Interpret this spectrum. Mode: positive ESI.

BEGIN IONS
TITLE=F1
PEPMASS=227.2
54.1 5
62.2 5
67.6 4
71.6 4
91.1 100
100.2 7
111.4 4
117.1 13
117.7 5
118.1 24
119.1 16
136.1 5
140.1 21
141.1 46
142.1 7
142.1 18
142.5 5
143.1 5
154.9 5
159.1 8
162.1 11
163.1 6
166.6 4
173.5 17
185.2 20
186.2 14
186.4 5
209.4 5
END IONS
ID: Best ion formula, uncertain: C12H23N2O2+. The call may need more than this one scan. Retention 15.7 min.

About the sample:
Acquired on: Orbitrap ID-X
Study design: Interlaboratory comparison of LC-MS analysis of marine dissolved organic matter and algal extracts. Samples include algal extracts (A), a mixture (M), and dilutions/mixtures thereof, with blanks and QC mixes measured in triplicate in positive mode.
Run type: pooled QC
Method: Orbitrap ID-X, positive mode, MS2
Title: DOM Interlab-LCMS 2021 - lab13
